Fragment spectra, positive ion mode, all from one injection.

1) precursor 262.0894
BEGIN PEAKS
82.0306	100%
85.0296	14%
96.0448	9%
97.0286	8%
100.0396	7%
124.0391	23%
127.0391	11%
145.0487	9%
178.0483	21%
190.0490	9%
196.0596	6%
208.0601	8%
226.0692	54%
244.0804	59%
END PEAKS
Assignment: Neutral losses: H2O to 244.0804, 2 H2O to 226.0692. Low-mass fragments fit 100.0396 C4H6NO2+, 85.0296 C4H5O2+. No formula scored well. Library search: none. It comes off at 0.4 min.

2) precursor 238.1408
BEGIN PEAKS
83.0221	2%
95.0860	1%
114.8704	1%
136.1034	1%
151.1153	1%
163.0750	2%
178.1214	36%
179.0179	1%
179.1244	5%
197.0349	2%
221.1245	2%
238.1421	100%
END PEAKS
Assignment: Best ion formula, uncertain: C13H20NO3+. A better scan would help confirm this. It comes off at 1.2 min.
Assigned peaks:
163.0750: C10H11O2+
178.1214: C11H16NO+
238.1421: C13H20NO3+ (precursor)

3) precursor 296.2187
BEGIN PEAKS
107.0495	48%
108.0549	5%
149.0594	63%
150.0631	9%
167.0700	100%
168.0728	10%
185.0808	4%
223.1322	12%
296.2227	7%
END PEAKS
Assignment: Best ion formula, uncertain: C17H30NO3+. It comes off at 2.2 min.
Assigned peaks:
107.0495: C7H7O+
149.0594: C9H9O2+
167.0700: C9H11O3+
223.1322: C13H19O3+
296.2227: C17H30NO3+ (precursor)

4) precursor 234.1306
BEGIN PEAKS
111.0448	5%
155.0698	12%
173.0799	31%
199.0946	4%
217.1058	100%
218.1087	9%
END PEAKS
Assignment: [M+NH4]+ of C10H16O5, probably Lactone G (AA-DEG), O=C1CCCCC(=O)OCCOCCO1. It comes off at 0.6 min.
Possible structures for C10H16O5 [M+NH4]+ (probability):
Lactone G (AA-DEG), O=C1CCCCC(=O)OCCOCCO1 0.85
something else 0.15
Assigned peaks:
111.0448: C6H7O2+
155.0698: C8H11O3+
173.0799: C8H13O4+
199.0946: C10H15O4+
217.1058: C10H17O5+

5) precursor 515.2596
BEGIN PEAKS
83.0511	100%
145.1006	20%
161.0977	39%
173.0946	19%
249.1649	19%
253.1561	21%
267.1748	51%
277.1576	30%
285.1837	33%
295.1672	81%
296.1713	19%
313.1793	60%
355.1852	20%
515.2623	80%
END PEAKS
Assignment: Best ion formula, uncertain: C29H39O8+. It comes off at 2.2 min.
Assigned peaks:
145.1006: C11H13+
161.0977: C11H13O+
173.0946: C12H13O+
249.1649: C19H21+
253.1561: C18H21O+
267.1748: C19H23O+
277.1576: C20H21O+
285.1837: C19H25O2+
295.1672: C20H23O2+
313.1793: C20H25O3+
515.2623: C29H39O8+ (precursor)

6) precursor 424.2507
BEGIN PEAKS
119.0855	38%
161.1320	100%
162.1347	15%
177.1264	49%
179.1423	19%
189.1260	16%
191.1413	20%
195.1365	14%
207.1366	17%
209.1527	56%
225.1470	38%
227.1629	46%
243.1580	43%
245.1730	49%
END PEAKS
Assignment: No formula scored well. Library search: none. It comes off at 0.4 min.

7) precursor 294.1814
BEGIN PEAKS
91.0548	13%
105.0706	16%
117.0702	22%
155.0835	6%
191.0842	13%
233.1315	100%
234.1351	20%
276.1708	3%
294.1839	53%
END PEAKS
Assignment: Best ion formula, uncertain: C20H24NO+. It comes off at 0.8 min.
Assigned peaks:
91.0548: C7H7+
105.0706: C8H9+
117.0702: C9H9+
155.0835: C12H11+
191.0842: C15H11+
233.1315: C18H17+
294.1839: C20H24NO+ (precursor)

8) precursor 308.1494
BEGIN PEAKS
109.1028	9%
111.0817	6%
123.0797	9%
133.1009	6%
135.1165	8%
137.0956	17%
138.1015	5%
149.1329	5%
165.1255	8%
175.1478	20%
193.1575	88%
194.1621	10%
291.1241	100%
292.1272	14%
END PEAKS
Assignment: Neutral losses: NH3 to 291.1241. Candidate ion formulas, none certain: C16H22NO5+ (89% of fragment height). Top candidate: [M+NH4]+ of C16H18O5. Assuming C16H22NO5+: fragments: 291.1241 C16H19O5+, 193.1575 C13H21O+, 175.1478 C13H19+, 165.1255 C11H17O+, 149.1329 C11H17+, 137.0956 C9H13O+, 135.1165 C10H15+, 133.1009 C10H13+, 123.0797 C8H11O+, 111.0817 C7H11O+, 109.1028 C8H13+. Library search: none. It comes off at 0.6 min.

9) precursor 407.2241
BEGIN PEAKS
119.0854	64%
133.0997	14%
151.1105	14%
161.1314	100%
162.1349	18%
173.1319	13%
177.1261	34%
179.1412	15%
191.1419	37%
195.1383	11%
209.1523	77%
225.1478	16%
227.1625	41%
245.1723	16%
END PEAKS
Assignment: Neutral losses: C6H10O5 to 245.1723, C6H12O6 to 227.1625. No formula scored well. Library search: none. It comes off at 0.5 min.

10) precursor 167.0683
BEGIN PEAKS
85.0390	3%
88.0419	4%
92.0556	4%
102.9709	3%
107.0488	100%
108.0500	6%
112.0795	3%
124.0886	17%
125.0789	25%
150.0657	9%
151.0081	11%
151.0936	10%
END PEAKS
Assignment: Best ion formula, uncertain: C9H11O3+. A better scan would help confirm this. It comes off at 2.4 min.
Possible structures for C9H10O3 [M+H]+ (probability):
3-(2-hydroxyphenyl)propanoate, O=C(O)CCc1ccccc1O 0.11
3-(4-hydroxyphenyl)propionic acid, O=C(O)CCc1ccc(O)cc1 0.05
something else 0.84
Assigned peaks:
107.0488: C7H7O+

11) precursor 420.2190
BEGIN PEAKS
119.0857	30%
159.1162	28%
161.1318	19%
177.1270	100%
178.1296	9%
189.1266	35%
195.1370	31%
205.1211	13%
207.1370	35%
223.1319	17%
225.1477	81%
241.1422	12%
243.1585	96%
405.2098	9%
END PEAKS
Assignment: Best ion formula, uncertain: C19H34NO9+. It comes off at 0.5 min.
Assigned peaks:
119.0857: C9H11+
159.1162: C12H15+
161.1318: C12H17+
177.1270: C12H17O+
189.1266: C13H17O+
195.1370: C12H19O2+
205.1211: C13H17O2+
207.1370: C13H19O2+
223.1319: C13H19O3+
225.1477: C13H21O3+
241.1422: C13H21O4+
243.1585: C13H23O4+

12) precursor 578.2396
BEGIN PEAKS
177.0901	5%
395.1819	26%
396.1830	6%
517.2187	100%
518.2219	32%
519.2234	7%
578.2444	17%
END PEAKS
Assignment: Candidate ion formulas, none certain: C32H36NO9+ (94% of fragment height). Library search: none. It comes off at 2.6 min.

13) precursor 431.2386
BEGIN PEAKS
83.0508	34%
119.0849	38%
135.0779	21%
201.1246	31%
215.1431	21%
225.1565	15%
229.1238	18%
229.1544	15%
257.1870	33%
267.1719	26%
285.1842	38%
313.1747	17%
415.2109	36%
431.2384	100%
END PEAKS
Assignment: Low-mass fragments fit 83.0508 C5H7O+. Candidate ion formulas, none certain: C20H35N2O8+ (92% of fragment height). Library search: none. It comes off at 1.9 min.

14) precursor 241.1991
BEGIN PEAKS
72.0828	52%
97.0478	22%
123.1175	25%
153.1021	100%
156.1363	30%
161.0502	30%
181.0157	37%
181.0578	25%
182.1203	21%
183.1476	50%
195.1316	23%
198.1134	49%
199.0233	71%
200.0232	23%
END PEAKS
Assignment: Low-mass fragments fit 123.1175 C9H15+. No formula scored well. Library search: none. It comes off at 0.7 min.

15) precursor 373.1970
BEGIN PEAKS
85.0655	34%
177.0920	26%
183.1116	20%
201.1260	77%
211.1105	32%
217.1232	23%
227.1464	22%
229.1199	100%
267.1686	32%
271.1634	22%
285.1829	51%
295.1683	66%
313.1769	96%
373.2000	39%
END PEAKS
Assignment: Neutral losses: C2H4O2 to 313.1769. No formula scored well. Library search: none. It comes off at 2.5 min.

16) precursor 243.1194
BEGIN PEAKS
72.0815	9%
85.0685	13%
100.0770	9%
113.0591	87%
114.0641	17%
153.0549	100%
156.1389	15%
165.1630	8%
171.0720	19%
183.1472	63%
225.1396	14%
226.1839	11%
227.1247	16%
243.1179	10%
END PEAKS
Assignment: Low-mass fragments fit 72.0815 C4H10N+. No formula scored well. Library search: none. It comes off at 1.3 min.

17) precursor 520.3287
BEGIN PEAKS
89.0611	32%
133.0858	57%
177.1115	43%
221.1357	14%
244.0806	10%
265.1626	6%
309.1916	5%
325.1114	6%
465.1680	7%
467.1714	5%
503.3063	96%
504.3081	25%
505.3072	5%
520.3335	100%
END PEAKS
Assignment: [M+NH4]+ of C22H46O12, probably undecaethylene glycol, OCCOCCOCCOCCOCCOCCOCCOCCOCCOCCOCCO. Likely class: Organooxygen compounds. A better scan would help confirm this. It comes off at 0.5 min.
Possible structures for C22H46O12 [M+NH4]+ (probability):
undecaethylene glycol, OCCOCCOCCOCCOCCOCCOCCOCCOCCOCCOCCO 0.79
something else 0.21
Assigned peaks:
89.0611: C4H9O2+ from *CCOCCO
133.0858: C6H13O3+ from *CCOCCOCCO
177.1115: C8H17O4+ from *CCOCCOCCOCCO
221.1357: C10H21O5+ from *CCOCCOCCOCCOCCO
244.0806: C10H14NO6+
265.1626: C12H25O6+ from *CCOCCOCCOCCOCCOCCO
503.3063: C22H47O12+
520.3335: C22H50NO12+ (precursor)

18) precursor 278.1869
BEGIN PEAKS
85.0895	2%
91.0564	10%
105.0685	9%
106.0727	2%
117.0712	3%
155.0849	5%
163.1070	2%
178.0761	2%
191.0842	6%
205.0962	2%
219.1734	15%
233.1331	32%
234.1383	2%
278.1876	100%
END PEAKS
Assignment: Best ion formula, uncertain: C20H24N+. It comes off at 1.8 min.
Assigned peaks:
105.0685: C8H9+
117.0712: C9H9+
155.0849: C12H11+
191.0842: C15H11+
233.1331: C18H17+
278.1876: C20H24N+ (precursor)

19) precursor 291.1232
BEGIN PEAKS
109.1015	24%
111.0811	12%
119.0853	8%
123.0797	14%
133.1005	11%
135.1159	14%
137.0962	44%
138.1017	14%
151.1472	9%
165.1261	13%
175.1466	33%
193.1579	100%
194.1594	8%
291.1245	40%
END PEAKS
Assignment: Likely formula C13H22O5S ([M+H]+, ion C13H23O5S+). It comes off at 0.4 min.
Possible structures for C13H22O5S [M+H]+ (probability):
CC1=CC(=O)CC(C)(C)C1CCC(C)OS(=O)(=O)O (in silico) 0.15
something else 0.85
Assigned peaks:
109.1015: C8H13+
111.0811: C7H11O+
119.0853: C9H11+
123.0797: C8H11O+
133.1005: C10H13+
135.1159: C10H15+
137.0962: C9H13O+
151.1472: C11H19+
165.1261: C11H17O+
193.1579: C13H21O+
291.1245: C13H23O5S+ (precursor)

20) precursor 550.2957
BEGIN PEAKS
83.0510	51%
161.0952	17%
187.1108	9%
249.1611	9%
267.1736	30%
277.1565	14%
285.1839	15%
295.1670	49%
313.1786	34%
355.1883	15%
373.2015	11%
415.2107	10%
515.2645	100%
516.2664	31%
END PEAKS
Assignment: Tentatively CC=C(C)C(=O)OC1C(C)=CC23OC2(CC(C)C3OC(C)=O)C(=O)C(C)C(OC(C)=O)C2C(C1O)C2(C)C or a related isomer (C29H40O9, [M+NH4]+). It comes off at 2.3 min.
Possible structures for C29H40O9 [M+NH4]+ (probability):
CC=C(C)C(=O)OC1C(C)=CC23OC2(CC(C)C3OC(C)=O)C(=O)C(C)C(OC(C)=O)C2C(C1O)C2(C)C 0.12
CC=C(C)C(=O)OC1C(O)C(C)=CC23OC2(CC(C)C3OC(C)=O)C(=O)C(C)C(OC(C)=O)C2C1C2(C)C 0.06
something else 0.82
Assigned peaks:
161.0952: C11H13O+
187.1108: C13H15O+
249.1611: C19H21+
267.1736: C19H23O+
277.1565: C20H21O+
285.1839: C19H25O2+
295.1670: C20H23O2+
313.1786: C20H25O3+
355.1883: C22H27O4+
373.2015: C22H29O5+
415.2107: C24H31O6+
515.2645: C29H39O8+

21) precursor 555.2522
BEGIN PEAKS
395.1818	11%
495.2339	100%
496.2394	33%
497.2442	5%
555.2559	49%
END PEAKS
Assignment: Neutral losses: C2H4O2 to 495.2339. Candidate ion formulas, none certain: C38H35O4+ (96% of fragment height). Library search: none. It comes off at 2.3 min.

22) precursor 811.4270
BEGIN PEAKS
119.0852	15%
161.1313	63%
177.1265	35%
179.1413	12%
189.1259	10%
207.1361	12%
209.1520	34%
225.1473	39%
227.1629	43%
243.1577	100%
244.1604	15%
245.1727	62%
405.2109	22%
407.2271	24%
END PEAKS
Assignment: Best ion formula, uncertain: C36H68NaO18+. This ion alone may not settle the call. It comes off at 0.5 min.
Assigned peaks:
119.0852: C9H11+
245.1727: C13H25O4+

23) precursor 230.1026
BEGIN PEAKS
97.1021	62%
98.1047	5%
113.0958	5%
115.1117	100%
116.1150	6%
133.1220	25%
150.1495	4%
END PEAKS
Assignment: Low-mass fragments fit 133.1220 C7H17O2+, 97.1021 C7H13+. Candidate ion formulas, none certain: C10H16NO5+ (57% of fragment height). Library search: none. It comes off at 0.4 min.

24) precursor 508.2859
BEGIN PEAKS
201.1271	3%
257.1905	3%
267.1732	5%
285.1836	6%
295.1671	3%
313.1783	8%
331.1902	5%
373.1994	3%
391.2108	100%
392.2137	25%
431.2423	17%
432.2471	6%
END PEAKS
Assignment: Candidate ion formulas, none certain: C34H38NO3+ (100% of fragment height). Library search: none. It comes off at 1.8 min.

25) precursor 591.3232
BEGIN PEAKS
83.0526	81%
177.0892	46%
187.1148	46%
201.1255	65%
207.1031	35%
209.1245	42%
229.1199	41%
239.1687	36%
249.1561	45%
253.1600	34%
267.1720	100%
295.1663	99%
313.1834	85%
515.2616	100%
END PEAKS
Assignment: Best ion formula, uncertain: C31H47N2O9+. This ion alone may not settle the call. It comes off at 2.3 min.
Assigned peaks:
177.0892: C11H13O2+
201.1255: C14H17O+
207.1031: C12H15O3+
253.1600: C18H21O+
313.1834: C13H29O8+
515.2616: C29H39O8+

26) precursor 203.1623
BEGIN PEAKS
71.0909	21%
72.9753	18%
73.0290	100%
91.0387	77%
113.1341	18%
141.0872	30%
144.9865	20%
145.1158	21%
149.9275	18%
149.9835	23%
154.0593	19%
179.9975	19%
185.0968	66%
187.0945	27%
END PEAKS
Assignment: No formula scored well. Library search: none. It comes off at 1.6 min.

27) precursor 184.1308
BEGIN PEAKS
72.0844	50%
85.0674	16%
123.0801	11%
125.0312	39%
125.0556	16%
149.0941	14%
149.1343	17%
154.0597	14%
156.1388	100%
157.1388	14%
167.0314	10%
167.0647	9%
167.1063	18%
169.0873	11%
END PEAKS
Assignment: Best ion formula, uncertain: C10H18NO2+. A better scan would help confirm this. It comes off at 0.6 min.

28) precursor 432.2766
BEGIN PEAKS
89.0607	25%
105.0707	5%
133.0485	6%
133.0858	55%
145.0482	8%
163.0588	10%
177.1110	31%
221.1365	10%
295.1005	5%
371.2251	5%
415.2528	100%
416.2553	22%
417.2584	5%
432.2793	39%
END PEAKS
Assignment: [M+NH4]+ of C18H38O10, probably Nonaethylene glycol, OCCOCCOCCOCCOCCOCCOCCOCCOCCO. It comes off at 0.4 min.
Possible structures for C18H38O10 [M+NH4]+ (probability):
Nonaethylene glycol, OCCOCCOCCOCCOCCOCCOCCOCCOCCO 0.85
something else 0.15
Assigned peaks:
89.0607: C4H9O2+ from *CCOCCO
105.0707: C8H9+
133.0485: C5H9O4+
133.0858: C6H13O3+ from *CCOCCOCCO
145.0482: C6H9O4+
163.0588: C6H11O5+
177.1110: C8H17O4+ from *CCOCCOCCOCCO
221.1365: C10H21O5+ from *CCOCCOCCOCCOCCO
371.2251: C16H35O9+ from *OCCOCCOCCOCCOCCOCCOCCOCCO
415.2528: C18H39O10+
432.2793: C18H42NO10+ (precursor)

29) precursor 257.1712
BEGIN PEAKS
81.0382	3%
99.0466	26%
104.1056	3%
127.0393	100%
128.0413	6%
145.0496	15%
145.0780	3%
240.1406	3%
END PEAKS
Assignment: Best ion formula, uncertain: C14H25O4+. It comes off at 2.6 min.
Assigned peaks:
127.0393: C6H7O3+
145.0496: C6H9O4+

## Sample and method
Source given for the study: eudicotyledons
Acquired on: Maxis II q-TOF
Preparation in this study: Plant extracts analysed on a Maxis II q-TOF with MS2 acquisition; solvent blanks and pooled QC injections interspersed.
Material: stem
Study: Various plant parts
Keywords: Euphorbia, LC-MS
Repository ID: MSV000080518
